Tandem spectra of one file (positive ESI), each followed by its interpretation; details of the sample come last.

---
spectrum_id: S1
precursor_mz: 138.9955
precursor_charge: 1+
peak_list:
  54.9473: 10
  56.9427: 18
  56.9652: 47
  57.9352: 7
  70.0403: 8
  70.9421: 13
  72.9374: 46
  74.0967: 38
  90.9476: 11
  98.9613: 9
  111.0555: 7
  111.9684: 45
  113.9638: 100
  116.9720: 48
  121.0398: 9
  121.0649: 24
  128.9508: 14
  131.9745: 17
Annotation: Likely inorganic or metal-containing ion. RT = 253 s

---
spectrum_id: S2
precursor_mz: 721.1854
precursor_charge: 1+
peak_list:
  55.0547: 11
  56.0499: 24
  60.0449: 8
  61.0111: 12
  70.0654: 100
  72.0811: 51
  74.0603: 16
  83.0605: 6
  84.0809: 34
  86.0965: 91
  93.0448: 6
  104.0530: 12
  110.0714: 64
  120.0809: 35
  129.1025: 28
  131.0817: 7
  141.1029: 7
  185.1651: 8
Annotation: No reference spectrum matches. No confident formula. Fragments with one fitting formula: 141.1029 C7H13N2O+, 131.0817 C5H11N2O2+, 129.1025 C6H13N2O+, 120.0809 C8H10N+, 110.0714 C5H8N3+, 93.0448 C5H5N2+, 86.0965 C5H12N+, 84.0809 C5H10N+, 83.0605 C4H7N2+, 74.0603 C3H8NO+, 72.0811 C4H10N+, 70.0654 C4H8N+, 60.0449 C2H6NO+, 56.0499 C3H6N+, 55.0547 C4H7+. Possible markers: 120.0809 (phenylalanine immonium), 110.0714 (histidine immonium), 86.0965 (leucine or isoleucine immonium). RT = 255 s

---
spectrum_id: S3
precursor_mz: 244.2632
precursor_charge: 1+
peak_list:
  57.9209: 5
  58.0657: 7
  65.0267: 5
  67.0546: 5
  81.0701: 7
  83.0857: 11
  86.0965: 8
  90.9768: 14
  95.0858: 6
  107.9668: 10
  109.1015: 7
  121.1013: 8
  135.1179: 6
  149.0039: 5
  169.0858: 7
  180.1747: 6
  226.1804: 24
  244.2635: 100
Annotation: Best ion formula, uncertain: C15H34NO+. A better scan would help confirm this. RT = 261 s

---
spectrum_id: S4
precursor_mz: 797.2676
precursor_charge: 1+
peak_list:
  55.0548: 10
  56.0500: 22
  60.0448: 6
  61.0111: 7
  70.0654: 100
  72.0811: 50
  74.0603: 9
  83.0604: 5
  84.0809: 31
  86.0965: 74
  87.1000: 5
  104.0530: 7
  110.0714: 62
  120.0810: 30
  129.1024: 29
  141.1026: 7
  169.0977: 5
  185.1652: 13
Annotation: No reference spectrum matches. No confident formula. Fragments with one fitting formula: 169.0977 C8H13N2O2+, 141.1026 C7H13N2O+, 129.1024 C6H13N2O+, 120.0810 C8H10N+, 110.0714 C5H8N3+, 86.0965 C5H12N+, 84.0809 C5H10N+, 83.0604 C4H7N2+, 74.0603 C3H8NO+, 72.0811 C4H10N+, 70.0654 C4H8N+, 60.0448 C2H6NO+, 56.0500 C3H6N+, 55.0548 C4H7+. Possible markers: 120.0810 (phenylalanine immonium), 110.0714 (histidine immonium), 86.0965 (leucine or isoleucine immonium). RT = 251 s

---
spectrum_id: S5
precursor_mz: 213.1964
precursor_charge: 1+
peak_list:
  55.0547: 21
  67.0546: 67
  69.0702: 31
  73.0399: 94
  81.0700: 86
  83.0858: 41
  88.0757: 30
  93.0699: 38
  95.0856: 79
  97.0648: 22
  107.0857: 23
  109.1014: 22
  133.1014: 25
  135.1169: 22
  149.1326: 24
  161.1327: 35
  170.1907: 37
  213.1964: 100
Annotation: C12H25N2O+; most likely C12H24N2O as [M+H]+. No structure assigned. RT = 232 s.
Assigned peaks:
213.1964 = C12H25N2O+ (precursor)
170.1907 = C11H24N+ (HNCO lost)
149.1326 = C11H17+ (CH8N2O lost)
135.1169 = C10H15+ (C2H10N2O lost)
109.1014 = C8H13+
107.0857 = C8H11+
97.0648 = C6H9O+
95.0856 = C7H11+
93.0699 = C7H9+
88.0757 = C4H10NO+
83.0858 = C6H11+
81.0700 = C6H9+
73.0399 = C2H5N2O+
69.0702 = C5H9+
67.0546 = C5H7+
55.0547 = C4H7+
Ranked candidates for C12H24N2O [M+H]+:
0.20 C=CCCCCCCCCCNC(N)=O (in silico)
0.80 none of these

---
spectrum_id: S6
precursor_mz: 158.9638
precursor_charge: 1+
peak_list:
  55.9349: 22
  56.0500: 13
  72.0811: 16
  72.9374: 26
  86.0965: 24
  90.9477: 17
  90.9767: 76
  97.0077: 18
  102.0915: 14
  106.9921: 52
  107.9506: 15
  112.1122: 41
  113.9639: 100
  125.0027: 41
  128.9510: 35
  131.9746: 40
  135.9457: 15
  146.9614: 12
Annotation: Likely inorganic or metal-containing ion. RT = 242 s

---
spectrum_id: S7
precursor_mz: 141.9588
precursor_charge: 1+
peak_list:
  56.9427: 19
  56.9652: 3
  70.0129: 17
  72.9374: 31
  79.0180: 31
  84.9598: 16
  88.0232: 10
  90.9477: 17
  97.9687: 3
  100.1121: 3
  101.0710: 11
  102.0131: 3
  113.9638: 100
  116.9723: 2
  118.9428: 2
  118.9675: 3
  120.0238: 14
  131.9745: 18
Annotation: Likely inorganic or metal-containing ion. RT = 232 s

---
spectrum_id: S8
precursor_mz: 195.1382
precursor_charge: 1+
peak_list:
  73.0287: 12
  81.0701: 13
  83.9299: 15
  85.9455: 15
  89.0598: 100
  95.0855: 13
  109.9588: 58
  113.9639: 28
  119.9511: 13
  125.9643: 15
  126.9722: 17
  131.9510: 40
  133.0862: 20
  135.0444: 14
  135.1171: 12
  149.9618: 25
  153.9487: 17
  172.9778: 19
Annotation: C12H19O2+; most likely C12H18O2 as [M+H]+. No structure assigned. Much of the strong signal is not assigned to this ion. RT = 233 s

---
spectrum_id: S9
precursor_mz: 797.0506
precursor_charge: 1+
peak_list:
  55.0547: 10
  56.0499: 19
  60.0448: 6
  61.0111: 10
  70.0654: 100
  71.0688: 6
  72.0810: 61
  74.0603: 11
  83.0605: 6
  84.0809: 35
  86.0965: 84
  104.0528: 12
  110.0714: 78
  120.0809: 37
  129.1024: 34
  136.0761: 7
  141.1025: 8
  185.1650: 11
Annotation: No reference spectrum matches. No confident formula. Fragments with one fitting formula: 141.1025 C7H13N2O+, 136.0761 C8H10NO+, 129.1024 C6H13N2O+, 120.0809 C8H10N+, 110.0714 C5H8N3+, 86.0965 C5H12N+, 84.0809 C5H10N+, 83.0605 C4H7N2+, 74.0603 C3H8NO+, 72.0810 C4H10N+, 70.0654 C4H8N+, 60.0448 C2H6NO+, 56.0499 C3H6N+, 55.0547 C4H7+. Possible markers: 120.0809 (phenylalanine immonium), 110.0714 (histidine immonium), 86.0965 (leucine or isoleucine immonium). RT = 252 s

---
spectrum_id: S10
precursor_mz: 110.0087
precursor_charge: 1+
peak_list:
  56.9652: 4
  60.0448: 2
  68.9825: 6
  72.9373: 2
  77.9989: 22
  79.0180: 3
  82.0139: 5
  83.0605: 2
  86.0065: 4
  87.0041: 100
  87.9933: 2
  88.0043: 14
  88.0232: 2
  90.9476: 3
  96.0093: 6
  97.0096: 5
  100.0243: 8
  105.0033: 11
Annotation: Likely magnesium adduct ion: MgC3H4NO2+. RT = 245 s

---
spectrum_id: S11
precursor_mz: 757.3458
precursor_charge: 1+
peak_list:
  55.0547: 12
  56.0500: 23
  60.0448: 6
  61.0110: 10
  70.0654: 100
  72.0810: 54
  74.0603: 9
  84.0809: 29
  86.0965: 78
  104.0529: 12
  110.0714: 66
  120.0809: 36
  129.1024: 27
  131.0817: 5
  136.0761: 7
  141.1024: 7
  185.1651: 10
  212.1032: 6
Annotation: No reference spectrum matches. Candidate ion formulas, none certain: C42H53N4O5S2+ 0.39. Fragments with one fitting formula: 141.1024 C7H13N2O+, 136.0761 C8H10NO+, 131.0817 C5H11N2O2+, 129.1024 C6H13N2O+, 120.0809 C8H10N+, 110.0714 C5H8N3+, 86.0965 C5H12N+, 84.0809 C5H10N+, 74.0603 C3H8NO+, 72.0810 C4H10N+, 70.0654 C4H8N+, 60.0448 C2H6NO+, 56.0500 C3H6N+, 55.0547 C4H7+. Possible markers: 120.0809 (phenylalanine immonium), 110.0714 (histidine immonium), 86.0965 (leucine or isoleucine immonium). RT = 249 s

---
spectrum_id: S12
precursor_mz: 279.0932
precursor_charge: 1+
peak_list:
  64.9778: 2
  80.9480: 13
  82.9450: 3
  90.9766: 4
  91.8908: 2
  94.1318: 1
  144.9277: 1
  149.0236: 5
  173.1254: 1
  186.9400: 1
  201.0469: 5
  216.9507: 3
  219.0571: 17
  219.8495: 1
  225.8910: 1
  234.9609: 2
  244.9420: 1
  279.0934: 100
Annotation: Best ion formula, uncertain: C18H16OP+. A better scan would help confirm this. RT = 254 s

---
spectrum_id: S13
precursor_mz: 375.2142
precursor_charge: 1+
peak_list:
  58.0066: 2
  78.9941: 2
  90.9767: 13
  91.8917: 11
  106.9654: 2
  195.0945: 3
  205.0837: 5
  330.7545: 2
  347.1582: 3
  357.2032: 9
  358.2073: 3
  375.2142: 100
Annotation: Ion formula C20H32NaO5+; adduct and structure open. RT = 243 s

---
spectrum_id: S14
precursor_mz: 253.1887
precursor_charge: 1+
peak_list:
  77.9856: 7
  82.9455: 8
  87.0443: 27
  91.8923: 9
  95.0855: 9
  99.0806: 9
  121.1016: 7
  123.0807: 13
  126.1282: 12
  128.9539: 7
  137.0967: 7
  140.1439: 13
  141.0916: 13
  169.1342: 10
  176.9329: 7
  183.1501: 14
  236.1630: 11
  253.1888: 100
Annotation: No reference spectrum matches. No confident formula. Neutral losses: NH3 to 236.1630. Fragments with one fitting formula: 140.1439 C9H18N+, 126.1282 C8H16N+, 99.0806 C6H11O+, 87.0443 C4H7O2+. RT = 231 s

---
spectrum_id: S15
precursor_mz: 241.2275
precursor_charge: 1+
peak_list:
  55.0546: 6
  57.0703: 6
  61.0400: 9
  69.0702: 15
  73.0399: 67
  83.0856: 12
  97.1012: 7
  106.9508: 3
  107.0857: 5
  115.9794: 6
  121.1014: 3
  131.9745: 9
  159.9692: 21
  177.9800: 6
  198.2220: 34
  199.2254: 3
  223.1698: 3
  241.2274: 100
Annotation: C14H29N2O+; most likely C14H28N2O as [M+H]+. No structure assigned. RT = 260 s.
Assigned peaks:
241.2274 = C14H29N2O+ (precursor)
198.2220 = C13H28N+ (HNCO lost)
121.1014 = C9H13+
107.0857 = C8H11+
97.1012 = C7H13+
83.0856 = C6H11+
73.0399 = C2H5N2O+
69.0702 = C5H9+
57.0703 = C4H9+
55.0546 = C4H7+
Ranked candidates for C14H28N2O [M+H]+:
0.08 5,5-dipentyl-1,3-diazinan-2-one, CCCCCC1(CCCCC)CNC(=O)NC1
0.08 4-undecylimidazolidin-2-one, CCCCCCCCCCCC1CNC(=O)N1
0.84 none of these

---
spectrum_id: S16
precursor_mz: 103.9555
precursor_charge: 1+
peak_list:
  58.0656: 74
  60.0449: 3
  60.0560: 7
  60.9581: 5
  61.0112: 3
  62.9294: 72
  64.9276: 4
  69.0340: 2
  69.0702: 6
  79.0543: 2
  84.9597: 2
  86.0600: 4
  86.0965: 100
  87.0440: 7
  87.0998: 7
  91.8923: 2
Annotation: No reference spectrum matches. No confident formula. RT = 260 s

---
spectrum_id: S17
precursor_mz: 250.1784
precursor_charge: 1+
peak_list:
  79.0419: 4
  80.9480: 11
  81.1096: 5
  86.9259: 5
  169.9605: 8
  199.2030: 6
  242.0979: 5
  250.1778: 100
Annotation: Best ion formula, uncertain: C13H25NNaO2+. Another ion of the same compound would help confirm this. RT = 243 s

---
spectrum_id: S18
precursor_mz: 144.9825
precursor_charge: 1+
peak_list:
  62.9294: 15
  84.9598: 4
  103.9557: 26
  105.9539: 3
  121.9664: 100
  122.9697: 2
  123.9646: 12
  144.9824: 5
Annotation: Likely inorganic or metal-containing ion. RT = 242 s

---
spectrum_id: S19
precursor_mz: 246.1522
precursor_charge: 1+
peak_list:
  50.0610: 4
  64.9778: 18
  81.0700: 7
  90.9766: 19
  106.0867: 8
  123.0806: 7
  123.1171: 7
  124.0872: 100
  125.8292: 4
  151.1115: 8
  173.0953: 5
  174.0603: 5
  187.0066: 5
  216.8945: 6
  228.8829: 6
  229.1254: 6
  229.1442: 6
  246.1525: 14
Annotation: Ion formula C12H24NO2S+; adduct and structure open. A better scan would help confirm this. RT = 233 s

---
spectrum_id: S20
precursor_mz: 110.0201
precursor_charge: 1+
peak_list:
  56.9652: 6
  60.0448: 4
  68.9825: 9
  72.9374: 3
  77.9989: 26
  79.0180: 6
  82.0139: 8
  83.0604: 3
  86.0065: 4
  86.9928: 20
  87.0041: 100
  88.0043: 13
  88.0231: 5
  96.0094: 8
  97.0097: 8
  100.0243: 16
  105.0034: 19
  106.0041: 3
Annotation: Likely magnesium adduct ion: MgC2H4N3O+. RT = 234 s

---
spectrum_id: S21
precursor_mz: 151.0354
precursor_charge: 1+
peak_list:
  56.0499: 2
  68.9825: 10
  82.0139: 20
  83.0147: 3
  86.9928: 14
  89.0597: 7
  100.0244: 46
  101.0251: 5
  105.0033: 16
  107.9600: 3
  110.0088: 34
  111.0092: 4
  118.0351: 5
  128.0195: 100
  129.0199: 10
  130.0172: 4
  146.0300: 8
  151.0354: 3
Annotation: Likely magnesium adduct ion: MgC5H7N2O2+. RT = 239 s

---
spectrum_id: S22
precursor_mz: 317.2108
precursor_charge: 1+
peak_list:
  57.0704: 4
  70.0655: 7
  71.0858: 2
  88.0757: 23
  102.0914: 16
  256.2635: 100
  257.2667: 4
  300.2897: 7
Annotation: Best ion formula, uncertain: C20H29O3+. A better scan would help confirm this. Much of the strong signal is not assigned to this ion. RT = 255 s

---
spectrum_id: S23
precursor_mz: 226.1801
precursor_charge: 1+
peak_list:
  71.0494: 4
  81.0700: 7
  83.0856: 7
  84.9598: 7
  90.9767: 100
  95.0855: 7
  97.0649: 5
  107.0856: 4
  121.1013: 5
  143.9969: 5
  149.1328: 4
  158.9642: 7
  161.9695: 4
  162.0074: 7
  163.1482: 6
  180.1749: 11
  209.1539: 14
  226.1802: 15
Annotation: Best ion formula, uncertain: C13H24NO2+. Much of the strong signal is not assigned to this ion. RT = 230 s

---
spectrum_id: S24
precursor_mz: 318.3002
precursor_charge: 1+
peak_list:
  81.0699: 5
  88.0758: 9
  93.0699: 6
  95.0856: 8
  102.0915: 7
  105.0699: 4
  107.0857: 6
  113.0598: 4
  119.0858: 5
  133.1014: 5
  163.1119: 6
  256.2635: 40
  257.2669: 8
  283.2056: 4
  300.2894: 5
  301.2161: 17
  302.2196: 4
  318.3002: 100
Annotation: Best ion formula, uncertain: C18H40NO3+. RT = 257 s.
Assigned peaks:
318.3002 = C18H40NO3+ (precursor)
300.2894 = C18H38NO2+ (H2O lost)
256.2635 = C16H34NO+ (C2H6O2 lost)
133.1014 = C10H13+
119.0858 = C9H11+
113.0598 = C6H9O2+
107.0857 = C8H11+
105.0699 = C8H9+
102.0915 = C5H12NO+
95.0856 = C7H11+
93.0699 = C7H9+
88.0758 = C4H10NO+
81.0699 = C6H9+

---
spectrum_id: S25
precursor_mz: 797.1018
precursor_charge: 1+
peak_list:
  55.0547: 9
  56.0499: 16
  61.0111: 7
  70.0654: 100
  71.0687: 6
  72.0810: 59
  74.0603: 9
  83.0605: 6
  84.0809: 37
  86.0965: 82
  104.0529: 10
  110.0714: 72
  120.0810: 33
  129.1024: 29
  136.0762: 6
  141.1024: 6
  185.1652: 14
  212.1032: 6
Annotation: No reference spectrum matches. No confident formula. Fragments with one fitting formula: 141.1024 C7H13N2O+, 136.0762 C8H10NO+, 129.1024 C6H13N2O+, 120.0810 C8H10N+, 110.0714 C5H8N3+, 86.0965 C5H12N+, 84.0809 C5H10N+, 83.0605 C4H7N2+, 74.0603 C3H8NO+, 72.0810 C4H10N+, 70.0654 C4H8N+, 56.0499 C3H6N+, 55.0547 C4H7+. Possible markers: 120.0810 (phenylalanine immonium), 110.0714 (histidine immonium), 86.0965 (leucine or isoleucine immonium). RT = 244 s

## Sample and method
Organism or sample type: Homo sapiens
Mass spectrometer: Q Exactive
Study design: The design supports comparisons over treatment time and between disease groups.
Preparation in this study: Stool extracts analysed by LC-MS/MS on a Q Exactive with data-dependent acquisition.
Time: last week
Material: feces
Clinical group: ulcerative colitis
Project: Untargeted Metabolomics Samples UCSD
